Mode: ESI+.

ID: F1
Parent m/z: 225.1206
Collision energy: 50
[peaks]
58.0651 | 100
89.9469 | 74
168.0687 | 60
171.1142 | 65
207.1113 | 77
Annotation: Composition C9H18N2NaO3+; not identified further. Another ion of the same compound would help confirm this. Retention time: 419 s.

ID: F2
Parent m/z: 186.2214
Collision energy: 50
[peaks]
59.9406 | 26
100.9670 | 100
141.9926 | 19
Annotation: Tentative composition C12H28N+. Some main peaks are unassigned, so the spectrum may be mixed. The spectrum may be mixed. Retention time: 415 s.

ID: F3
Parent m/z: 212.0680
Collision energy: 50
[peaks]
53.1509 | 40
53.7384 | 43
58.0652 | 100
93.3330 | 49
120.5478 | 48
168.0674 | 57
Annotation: Composition C8H15KNO3+; not identified further. Another ion of the same compound would help confirm this. Some main peaks are unassigned, so the spectrum may be mixed. The spectrum may be mixed. Retention time: 427 s.

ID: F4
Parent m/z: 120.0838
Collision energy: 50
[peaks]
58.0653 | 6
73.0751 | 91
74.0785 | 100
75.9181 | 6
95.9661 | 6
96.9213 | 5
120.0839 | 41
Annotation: Mass differences fit CH2O2 to 74.0785. Fragments with one fitting formula: 58.0653 C3H8N+. No formula scored well. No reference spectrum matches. Retention time: 422 s.

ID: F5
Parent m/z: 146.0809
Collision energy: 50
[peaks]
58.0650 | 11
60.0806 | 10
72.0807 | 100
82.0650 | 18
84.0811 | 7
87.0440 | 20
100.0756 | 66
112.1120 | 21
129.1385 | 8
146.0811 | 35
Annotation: Ion C6H12NO3+, likely [M+H]+ of C6H11NO3; structure open. Likely class: Carboxylic acids and derivatives. The spectrum may be mixed. Retention time: 425 s.
Fragment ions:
  58.0650: C3H8N+ (C3H4O3 lost)
  60.0806: C3H10N+ (C3H2O3 lost)
  72.0807: C4H10N+ (C2H2O3 lost)
  82.0650: C5H8N+ (CH2O2 + H2O lost)
  84.0811: C5H10N+ (CH2O3 lost)
  87.0440: C4H7O2+ (C2H5NO lost)
  100.0756: C5H10NO+ (CH2O2 lost)
  146.0811: C6H12NO3+ precursor

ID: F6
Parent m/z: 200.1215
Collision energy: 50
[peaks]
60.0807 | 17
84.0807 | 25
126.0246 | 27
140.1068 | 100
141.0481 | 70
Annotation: Mass differences fit C3H9N to 141.0481. Fragments with one fitting formula: 84.0807 C5H10N+, 60.0807 C3H10N+. No formula scored well. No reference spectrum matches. The spectrum may be mixed. Retention time: 422 s.

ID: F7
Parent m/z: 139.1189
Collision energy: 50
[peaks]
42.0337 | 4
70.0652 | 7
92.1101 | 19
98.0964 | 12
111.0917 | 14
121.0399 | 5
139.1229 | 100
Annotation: No formula scored well. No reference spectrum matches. The spectrum may be mixed. Retention time: 417 s.

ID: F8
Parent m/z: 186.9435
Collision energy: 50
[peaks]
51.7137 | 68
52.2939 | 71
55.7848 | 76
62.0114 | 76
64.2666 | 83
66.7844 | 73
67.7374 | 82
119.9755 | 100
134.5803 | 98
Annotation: Likely inorganic or metal-containing ion. A better scan would help confirm this. The spectrum may be mixed. Retention time: 430 s.

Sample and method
Species: Homo sapiens (uninfected)
Acquired on: Thermo Orbitrap Exploris 240
Material: red blood cells
Health: uninfected
Dose: 41 µM
Time: 8 h
Sample: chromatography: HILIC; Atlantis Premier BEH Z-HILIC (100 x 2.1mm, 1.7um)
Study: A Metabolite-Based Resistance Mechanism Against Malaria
